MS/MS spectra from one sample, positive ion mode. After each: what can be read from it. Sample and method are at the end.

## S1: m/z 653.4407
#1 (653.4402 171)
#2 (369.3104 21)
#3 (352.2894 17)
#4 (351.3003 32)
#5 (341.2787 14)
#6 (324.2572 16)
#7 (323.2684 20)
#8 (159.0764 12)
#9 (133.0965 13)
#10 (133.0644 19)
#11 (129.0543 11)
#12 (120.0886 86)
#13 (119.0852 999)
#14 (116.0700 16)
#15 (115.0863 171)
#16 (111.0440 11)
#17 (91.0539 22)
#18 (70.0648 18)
Best ion formula, uncertain: C40H61O7+. This ion alone may not settle the call. Confidence 0.75. tR 1169 s.
Peak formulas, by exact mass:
  m/z 119.0852 C9H11+
  m/z 653.4402 C40H61O7+ precursor

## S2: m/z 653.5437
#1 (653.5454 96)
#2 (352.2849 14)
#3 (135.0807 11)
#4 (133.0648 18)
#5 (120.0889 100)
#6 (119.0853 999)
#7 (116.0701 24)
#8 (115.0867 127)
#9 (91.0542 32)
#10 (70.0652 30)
Composition C38H73N2O6+; not identified further. Class: Carboxylic acids and derivatives. A better scan would help confirm this. Confidence 0.95. tR 1168 s.
Peak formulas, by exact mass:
  m/z 115.0867 C5H11N2O+
  m/z 119.0853 C9H11+
  m/z 653.5454 C38H73N2O6+ precursor

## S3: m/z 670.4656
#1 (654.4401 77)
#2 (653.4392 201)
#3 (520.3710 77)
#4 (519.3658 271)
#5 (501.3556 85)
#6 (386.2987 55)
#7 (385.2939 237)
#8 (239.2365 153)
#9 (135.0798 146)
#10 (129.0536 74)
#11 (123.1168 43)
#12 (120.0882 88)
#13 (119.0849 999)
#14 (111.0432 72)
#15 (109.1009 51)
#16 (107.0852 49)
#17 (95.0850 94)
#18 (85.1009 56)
Best ion formula, uncertain: C40H64NO7+. Confidence 0.70. tR 1157 s.
Chance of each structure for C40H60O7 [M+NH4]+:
  CCCCCCCCCCCCCCCC(=O)OCC(O)C1OC(c2ccc(C)c(C)c2)OC2COC(c3ccc(C)c(C)c3)OC21 (in silico): 11%
  CCCCCCCCCCCCCCCC(=O)OC(CO)C1OC(c2ccc(C)c(C)c2)OC2COC(c3ccc(C)c(C)c3)OC21 (in silico): 3%
  other: 86%
Peak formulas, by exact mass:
  m/z 85.1009 C6H13+
  m/z 95.0850 C7H11+
  m/z 107.0852 C8H11+
  m/z 109.1009 C8H13+
  m/z 111.0432 C6H7O2+
  m/z 119.0849 C9H11+
  m/z 123.1168 C9H15+
  m/z 129.0536 C6H9O3+
  m/z 135.0798 C9H11O+
  m/z 239.2365 C16H31O+
  m/z 385.2939 C22H41O5+
  m/z 501.3556 C31H49O5+
  m/z 519.3658 C31H51O6+
  m/z 653.4392 C40H61O7+ loss of NH3

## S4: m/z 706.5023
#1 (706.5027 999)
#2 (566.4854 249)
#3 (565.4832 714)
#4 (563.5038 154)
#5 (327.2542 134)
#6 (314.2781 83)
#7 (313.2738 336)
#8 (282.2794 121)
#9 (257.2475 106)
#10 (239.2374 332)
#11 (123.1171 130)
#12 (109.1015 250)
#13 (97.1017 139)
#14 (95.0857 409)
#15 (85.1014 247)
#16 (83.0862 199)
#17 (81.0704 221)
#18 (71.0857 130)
[M+H]+ of C37H72NO9P; a weak lead is CCCCCCCCCCCCCCCC(=O)NCCOP(=O)(O)OCC(COC(=O)CCCCC)OC(=O)CCCCCCCCC or something close to it. Class: Glycerophospholipids. Confidence 0.52. tR 1368 s.
Peak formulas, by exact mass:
  m/z 71.0857 C5H11+
  m/z 81.0704 C6H9+
  m/z 83.0862 C6H11+
  m/z 85.1014 C6H13+
  m/z 95.0857 C7H11+
  m/z 97.1017 C7H13+
  m/z 109.1015 C8H13+
  m/z 123.1171 C9H15+
  m/z 239.2374 C16H31O+
  m/z 257.2475 C16H33O2+
  m/z 282.2794 C18H36NO+
  m/z 313.2738 C19H37O3+
  m/z 563.5038 C36H67O4+
  m/z 565.4832 C35H65O5+
  m/z 706.5027 C37H73NO9P+ precursor

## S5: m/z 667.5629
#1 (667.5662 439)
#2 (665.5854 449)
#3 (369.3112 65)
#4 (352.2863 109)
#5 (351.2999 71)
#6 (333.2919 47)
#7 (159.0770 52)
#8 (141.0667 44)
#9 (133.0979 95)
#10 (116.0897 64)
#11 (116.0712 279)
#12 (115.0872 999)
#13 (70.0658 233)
C39H75N2O6+; most likely C39H74N2O6 as [M+H]+. No structure assigned. Class: Carboxylic acids and derivatives. Confidence 0.86. tR 1309 s.
Chance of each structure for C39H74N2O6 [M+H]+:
  CCCCCCC=CCCCCCCCC(O)CC(=O)OC(CCCCCCCCCCCCC)CC(=O)NC(CCCN)C(=O)O (in silico): 11%
  other: 89%
Peak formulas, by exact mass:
  m/z 70.0658 C4H8N+
  m/z 115.0872 C5H11N2O+
  m/z 116.0712 C5H10NO2+
  m/z 133.0979 C5H13N2O2+
  m/z 141.0667 C6H9N2O2+
  m/z 159.0770 C6H11N2O3+
  m/z 333.2919 C21H37N2O+
  m/z 369.3112 C21H41N2O3+
  m/z 667.5662 C39H75N2O6+ precursor

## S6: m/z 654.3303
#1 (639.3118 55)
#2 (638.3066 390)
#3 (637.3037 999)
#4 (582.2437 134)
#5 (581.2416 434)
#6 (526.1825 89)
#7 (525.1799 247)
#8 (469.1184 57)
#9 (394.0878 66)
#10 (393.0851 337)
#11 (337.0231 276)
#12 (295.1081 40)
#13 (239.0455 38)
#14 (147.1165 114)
Best ion formula, uncertain: C33H54NO8P2+. This spectrum alone may not be enough to confirm it. Confidence 0.58. tR 952 s.
Chance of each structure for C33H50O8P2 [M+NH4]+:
  CC(C)(C)c1ccc(OP2(=O)OCC3(CO2)COP(=O)(Oc2ccc(C(C)(C)C)cc2C(C)(C)C)OC3)c(C(C)(C)C)c1: 30%
  other: 70%
Peak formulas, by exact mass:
  m/z 147.1165 C11H15+
  m/z 393.0851 C15H23O8P2+
  m/z 469.1184 C21H27O8P2+
  m/z 525.1799 C25H35O8P2+
  m/z 581.2416 C29H43O8P2+ loss of C4H11N
  m/z 637.3037 C33H51O8P2+ loss of NH3

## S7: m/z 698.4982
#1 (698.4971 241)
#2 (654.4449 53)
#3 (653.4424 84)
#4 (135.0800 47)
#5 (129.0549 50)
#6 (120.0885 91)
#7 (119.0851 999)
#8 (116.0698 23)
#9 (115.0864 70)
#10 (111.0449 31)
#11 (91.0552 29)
[M+NH4]+ of C42H64O7; a weak lead is CCCCCCCCCCCCCCCCCC(=O)OCC(O)C1OC(c2ccc(C)c(C)c2)OC2COC(c3ccc(C)c(C)c3)OC21 or something close to it. A better scan would help confirm this. Confidence 0.51. tR 1168 s.
Chance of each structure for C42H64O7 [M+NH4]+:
  CCCCCCCCCCCCCCCCCC(=O)OCC(O)C1OC(c2ccc(C)c(C)c2)OC2COC(c3ccc(C)c(C)c3)OC21: 34%
  other: 66%
Peak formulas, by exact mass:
  m/z 119.0851 C9H11+
  m/z 129.0549 C6H9O3+
  m/z 135.0800 C9H11O+
  m/z 653.4424 C40H61O7+ loss of C2H7N
  m/z 698.4971 C42H68NO7+ precursor

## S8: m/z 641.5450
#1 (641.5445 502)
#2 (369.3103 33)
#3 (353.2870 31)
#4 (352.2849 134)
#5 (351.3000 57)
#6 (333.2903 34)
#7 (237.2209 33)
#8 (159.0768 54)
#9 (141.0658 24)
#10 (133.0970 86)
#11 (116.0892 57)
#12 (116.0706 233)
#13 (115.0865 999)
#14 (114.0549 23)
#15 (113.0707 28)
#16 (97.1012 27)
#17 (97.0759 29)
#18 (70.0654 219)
C37H73N2O6+; most likely C37H72N2O6 as [M+H]+. No structure assigned. Class: Carboxylic acids and derivatives. Confidence 0.83. tR 1267 s.
Peak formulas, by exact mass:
  m/z 70.0654 C4H8N+
  m/z 115.0865 C5H11N2O+
  m/z 116.0706 C5H10NO2+
  m/z 133.0970 C5H13N2O2+
  m/z 159.0768 C6H11N2O3+
  m/z 352.2849 C21H38NO3+
  m/z 641.5445 C37H73N2O6+ precursor

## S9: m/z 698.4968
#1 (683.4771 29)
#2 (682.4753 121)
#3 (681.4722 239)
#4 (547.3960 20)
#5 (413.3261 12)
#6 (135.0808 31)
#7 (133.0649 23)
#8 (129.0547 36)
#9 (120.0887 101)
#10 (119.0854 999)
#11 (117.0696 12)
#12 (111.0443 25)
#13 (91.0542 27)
C42H68NO7+; most likely C42H64O7 as [M+NH4]+. No structure assigned. Confidence 0.72. tR 1219 s.
Chance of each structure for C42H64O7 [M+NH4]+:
  CCCCCCCCCCCCCCCCCC(=O)OCC(O)C1OC(c2ccc(C)c(C)c2)OC2COC(c3ccc(C)c(C)c3)OC21: 33%
  other: 67%
Peak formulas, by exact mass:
  m/z 119.0854 C9H11+
  m/z 681.4722 C42H65O7+ loss of NH3

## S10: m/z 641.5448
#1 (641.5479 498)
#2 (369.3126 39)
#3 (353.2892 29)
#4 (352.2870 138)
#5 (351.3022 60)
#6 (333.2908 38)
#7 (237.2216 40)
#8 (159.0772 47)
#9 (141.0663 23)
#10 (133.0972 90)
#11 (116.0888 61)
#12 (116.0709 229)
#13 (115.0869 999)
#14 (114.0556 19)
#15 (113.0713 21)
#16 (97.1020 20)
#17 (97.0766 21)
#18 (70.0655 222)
C37H73N2O6+; most likely C37H72N2O6 as [M+H]+. No structure assigned. Class: Carboxylic acids and derivatives. Confidence 0.83. tR 1191 s.
Peak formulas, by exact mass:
  m/z 70.0655 C4H8N+
  m/z 115.0869 C5H11N2O+
  m/z 116.0709 C5H10NO2+
  m/z 133.0972 C5H13N2O2+
  m/z 159.0772 C6H11N2O3+
  m/z 237.2216 C16H29O+
  m/z 641.5479 C37H73N2O6+ precursor

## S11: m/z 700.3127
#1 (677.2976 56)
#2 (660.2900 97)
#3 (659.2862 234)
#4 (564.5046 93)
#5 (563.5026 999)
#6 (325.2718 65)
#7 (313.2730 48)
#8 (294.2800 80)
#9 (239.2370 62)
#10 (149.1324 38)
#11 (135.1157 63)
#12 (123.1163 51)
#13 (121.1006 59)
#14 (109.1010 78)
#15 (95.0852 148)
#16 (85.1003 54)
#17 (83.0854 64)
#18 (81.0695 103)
Low-mass fragments fit 109.1010 C8H13+, 85.1003 C6H13+, 83.0854 C6H11+. tR 1022 s.

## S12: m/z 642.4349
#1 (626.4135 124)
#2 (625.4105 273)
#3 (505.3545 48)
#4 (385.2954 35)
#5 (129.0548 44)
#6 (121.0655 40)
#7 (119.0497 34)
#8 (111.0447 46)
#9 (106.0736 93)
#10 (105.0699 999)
Best ion formula, uncertain: C38H60NO7+. Confidence 0.63. tR 1143 s.
Chance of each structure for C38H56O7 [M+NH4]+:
  CCCCCCCCCCCCCCCC(=O)OCC(O)C1OC(c2ccc(C)cc2)OC2COC(c3ccc(C)cc3)OC21 (in silico): 16%
  other: 84%
Peak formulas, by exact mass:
  m/z 105.0699 C8H9+
  m/z 111.0447 C6H7O2+
  m/z 129.0548 C6H9O3+
  m/z 505.3545 C30H49O6+
  m/z 625.4105 C38H57O7+ loss of NH3

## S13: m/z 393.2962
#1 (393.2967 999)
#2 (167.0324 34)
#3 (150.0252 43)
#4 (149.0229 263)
C22H42NaO4+; most likely C22H42O4 as [M+Na]+. No structure assigned. tR 1078 s.

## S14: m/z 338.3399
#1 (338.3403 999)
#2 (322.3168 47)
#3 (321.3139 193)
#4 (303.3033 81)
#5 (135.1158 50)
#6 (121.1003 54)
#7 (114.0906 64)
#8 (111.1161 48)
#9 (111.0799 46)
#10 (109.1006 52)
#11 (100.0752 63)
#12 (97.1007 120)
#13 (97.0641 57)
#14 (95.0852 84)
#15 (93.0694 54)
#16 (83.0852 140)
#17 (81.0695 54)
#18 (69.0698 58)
C22H44NO+; most likely C22H43NO as [M+H]+. No structure assigned. Class: Fatty Acyls. Confidence 0.96. tR 1074 s.
Peak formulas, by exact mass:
  m/z 69.0698 C5H9+
  m/z 81.0695 C6H9+
  m/z 83.0852 C6H11+
  m/z 93.0694 C7H9+
  m/z 95.0852 C7H11+
  m/z 97.0641 C6H9O+
  m/z 97.1007 C7H13+
  m/z 100.0752 C5H10NO+
  m/z 109.1006 C8H13+
  m/z 111.0799 C7H11O+
  m/z 111.1161 C8H15+
  m/z 114.0906 C6H12NO+
  m/z 121.1003 C9H13+
  m/z 135.1158 C10H15+
  m/z 303.3033 C22H39+ loss of H2O + NH3
  m/z 321.3139 C22H41O+ loss of NH3
  m/z 338.3403 C22H44NO+ precursor

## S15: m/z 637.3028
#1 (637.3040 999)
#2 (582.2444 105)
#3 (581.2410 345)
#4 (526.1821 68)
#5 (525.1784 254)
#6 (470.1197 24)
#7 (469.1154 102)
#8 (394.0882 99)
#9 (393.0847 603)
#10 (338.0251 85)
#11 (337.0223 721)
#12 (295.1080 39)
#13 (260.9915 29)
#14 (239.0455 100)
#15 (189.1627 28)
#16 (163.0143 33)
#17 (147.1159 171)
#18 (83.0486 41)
Best ion formula, uncertain: C33H51O8P2+. Confidence 0.58. tR 951 s.
Peak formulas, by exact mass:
  m/z 83.0486 C5H7O+
  m/z 147.1159 C11H15+
  m/z 163.0143 C5H8O4P+
  m/z 393.0847 C15H23O8P2+
  m/z 469.1154 C21H27O8P2+
  m/z 525.1784 C25H35O8P2+
  m/z 581.2410 C29H43O8P2+ loss of C4H8
  m/z 637.3040 C33H51O8P2+ precursor

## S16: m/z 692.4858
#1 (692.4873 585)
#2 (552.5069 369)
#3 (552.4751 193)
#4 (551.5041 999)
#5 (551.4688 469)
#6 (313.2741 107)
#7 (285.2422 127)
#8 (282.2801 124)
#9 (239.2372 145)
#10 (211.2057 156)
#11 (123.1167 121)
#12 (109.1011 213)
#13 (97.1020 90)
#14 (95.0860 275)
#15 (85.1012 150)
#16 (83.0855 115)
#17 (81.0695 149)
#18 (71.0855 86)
Best ion formula, uncertain: C36H71NO9P+. Confidence 0.54. tR 1142 s.
Peak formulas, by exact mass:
  m/z 71.0855 C5H11+
  m/z 81.0695 C6H9+
  m/z 83.0855 C6H11+
  m/z 85.1012 C6H13+
  m/z 95.0860 C7H11+
  m/z 97.1020 C7H13+
  m/z 109.1011 C8H13+
  m/z 123.1167 C9H15+
  m/z 211.2057 C14H27O+
  m/z 239.2372 C16H31O+
  m/z 282.2801 C18H36NO+
  m/z 285.2422 C17H33O3+
  m/z 313.2741 C19H37O3+
  m/z 551.4688 C34H63O5+
  m/z 551.5041 C35H67O4+
  m/z 692.4873 C36H71NO9P+ precursor

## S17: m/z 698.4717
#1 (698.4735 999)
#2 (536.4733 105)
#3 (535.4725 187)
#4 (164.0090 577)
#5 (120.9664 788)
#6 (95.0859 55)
Composition C36H70NNaO8P+; not identified further. Class: Glycerophospholipids. Confidence 0.99. tR 1356 s.
Peak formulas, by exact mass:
  m/z 95.0859 C7H11+
  m/z 698.4735 C36H70NNaO8P+ precursor

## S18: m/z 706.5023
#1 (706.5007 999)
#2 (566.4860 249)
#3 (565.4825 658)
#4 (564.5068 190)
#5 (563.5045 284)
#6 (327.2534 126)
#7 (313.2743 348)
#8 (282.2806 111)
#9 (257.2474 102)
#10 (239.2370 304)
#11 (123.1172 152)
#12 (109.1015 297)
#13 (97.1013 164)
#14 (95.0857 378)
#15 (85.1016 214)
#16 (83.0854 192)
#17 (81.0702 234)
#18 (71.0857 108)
[M+H]+ of C37H72NO9P; a weak lead is CCCCCCCCCCCCCCCC(=O)NCCOP(=O)(O)OCC(COC(=O)CCCCC)OC(=O)CCCCCCCCC or something close to it. Confidence 0.52. tR 1325 s.
Peak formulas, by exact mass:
  m/z 71.0857 C5H11+
  m/z 81.0702 C6H9+
  m/z 83.0854 C6H11+
  m/z 85.1016 C6H13+
  m/z 95.0857 C7H11+
  m/z 97.1013 C7H13+
  m/z 109.1015 C8H13+
  m/z 123.1172 C9H15+
  m/z 239.2370 C16H31O+
  m/z 257.2474 C16H33O2+
  m/z 282.2806 C18H36NO+
  m/z 313.2743 C19H37O3+
  m/z 327.2534 C19H35O4+
  m/z 563.5045 C36H67O4+
  m/z 565.4825 C35H65O5+
  m/z 706.5007 C37H73NO9P+ precursor

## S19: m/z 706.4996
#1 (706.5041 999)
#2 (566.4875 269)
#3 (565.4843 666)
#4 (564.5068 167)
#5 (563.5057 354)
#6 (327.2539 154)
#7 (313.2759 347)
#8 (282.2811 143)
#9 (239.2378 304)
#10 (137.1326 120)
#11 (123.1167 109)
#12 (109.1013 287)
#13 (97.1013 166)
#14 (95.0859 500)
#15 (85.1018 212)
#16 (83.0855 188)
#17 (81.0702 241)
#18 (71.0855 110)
A weak lead: PE 32:1;O, C37H72NO9P, [M+H]+. Confidence 0.78. tR 1277 s.
Peak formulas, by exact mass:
  m/z 71.0855 C5H11+
  m/z 81.0702 C6H9+
  m/z 83.0855 C6H11+
  m/z 85.1018 C6H13+
  m/z 95.0859 C7H11+
  m/z 97.1013 C7H13+
  m/z 109.1013 C8H13+
  m/z 123.1167 C9H15+
  m/z 137.1326 C10H17+
  m/z 239.2378 C16H31O+
  m/z 282.2811 C18H36NO+
  m/z 327.2539 C19H35O4+
  m/z 563.5057 C36H67O4+
  m/z 565.4843 C35H65O5+
  m/z 706.5041 C37H73NO9P+ precursor

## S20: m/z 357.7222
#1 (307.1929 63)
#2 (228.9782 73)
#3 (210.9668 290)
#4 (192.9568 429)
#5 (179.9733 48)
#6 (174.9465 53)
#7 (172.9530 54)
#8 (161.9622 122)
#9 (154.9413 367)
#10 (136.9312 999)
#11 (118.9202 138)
Reads as inorganic or metal-containing ion. Confidence 0.80. tR 1375 s.

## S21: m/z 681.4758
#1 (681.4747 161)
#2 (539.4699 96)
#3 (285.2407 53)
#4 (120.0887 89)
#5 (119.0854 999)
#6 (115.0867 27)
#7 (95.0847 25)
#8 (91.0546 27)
Best ion formula, uncertain: C42H65O7+. This ion alone may not settle the call. Confidence 0.60. tR 1219 s.
Peak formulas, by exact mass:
  m/z 119.0854 C9H11+
  m/z 285.2407 C17H33O3+
  m/z 681.4747 C42H65O7+ precursor

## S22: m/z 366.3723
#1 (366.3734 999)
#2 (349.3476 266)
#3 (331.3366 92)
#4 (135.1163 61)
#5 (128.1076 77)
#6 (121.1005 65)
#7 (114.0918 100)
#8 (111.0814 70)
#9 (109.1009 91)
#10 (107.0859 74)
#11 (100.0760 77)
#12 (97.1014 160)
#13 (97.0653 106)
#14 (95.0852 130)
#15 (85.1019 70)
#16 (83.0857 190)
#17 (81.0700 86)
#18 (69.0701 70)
A weak lead: FA 24:1 amide, C24H47NO, [M+H]+. Confidence 0.56. tR 1153 s.
Peak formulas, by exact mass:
  m/z 69.0701 C5H9+
  m/z 81.0700 C6H9+
  m/z 83.0857 C6H11+
  m/z 85.1019 C6H13+
  m/z 95.0852 C7H11+
  m/z 97.0653 C6H9O+
  m/z 97.1014 C7H13+
  m/z 100.0760 C5H10NO+
  m/z 107.0859 C8H11+
  m/z 109.1009 C8H13+
  m/z 111.0814 C7H11O+
  m/z 114.0918 C6H12NO+
  m/z 121.1005 C9H13+
  m/z 128.1076 C7H14NO+
  m/z 135.1163 C10H15+
  m/z 331.3366 C24H43+ loss of H2O + NH3
  m/z 349.3476 C24H45O+ loss of NH3
  m/z 366.3734 C24H48NO+ precursor

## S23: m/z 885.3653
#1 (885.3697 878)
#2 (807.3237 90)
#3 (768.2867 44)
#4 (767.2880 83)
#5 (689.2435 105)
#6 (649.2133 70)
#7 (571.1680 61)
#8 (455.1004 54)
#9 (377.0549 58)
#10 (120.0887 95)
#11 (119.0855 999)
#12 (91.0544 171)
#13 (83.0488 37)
[M+H]+ of C53H58O8P2; best candidate, uncertain: CC(C)(c1ccccc1)c1ccc(OP2(=O)OCC3(CO2)COP(=O)(Oc2ccc(C(C)(C)c4ccccc4)cc2C(C)(C)c2ccccc2)OC3)c(C(C)(C)c2ccccc2)c1. A better scan would help confirm this. Confidence 0.51. tR 1082 s.
Chance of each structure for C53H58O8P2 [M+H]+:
  CC(C)(c1ccccc1)c1ccc(OP2(=O)OCC3(CO2)COP(=O)(Oc2ccc(C(C)(C)c4ccccc4)cc2C(C)(C)c2ccccc2)OC3)c(C(C)(C)c2ccccc2)c1: 51%
  other: 49%
Peak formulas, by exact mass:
  m/z 91.0544 C7H7+
  m/z 119.0855 C9H11+
  m/z 807.3237 C47H53O8P2+ loss of C6H6
  m/z 885.3697 C53H59O8P2+ precursor

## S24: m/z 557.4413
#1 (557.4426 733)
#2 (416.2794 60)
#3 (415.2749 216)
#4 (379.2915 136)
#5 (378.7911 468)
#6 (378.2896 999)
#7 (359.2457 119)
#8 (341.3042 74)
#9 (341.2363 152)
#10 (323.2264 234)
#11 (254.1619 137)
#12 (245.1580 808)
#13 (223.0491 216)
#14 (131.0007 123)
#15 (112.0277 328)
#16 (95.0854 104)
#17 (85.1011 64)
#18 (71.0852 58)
Low-mass fragments fit 95.0854 C7H11+, 85.1011 C6H13+, 71.0852 C5H11+. tR 981 s.

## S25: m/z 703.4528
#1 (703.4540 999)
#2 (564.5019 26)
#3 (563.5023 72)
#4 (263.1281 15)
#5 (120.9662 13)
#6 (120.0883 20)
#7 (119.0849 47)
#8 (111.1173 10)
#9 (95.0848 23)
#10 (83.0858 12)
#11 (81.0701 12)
Best ion formula, uncertain: C42H64NaO7+. This ion alone may not settle the call. tR 1219 s.

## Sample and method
Species: Burkholderia
MS platform: impact
Strain: Burkholderia thailandensis E264
Extract: ethyl acetate
Time: 24 h
Medium: LB
Project: Burkholderia trimethoprim LB
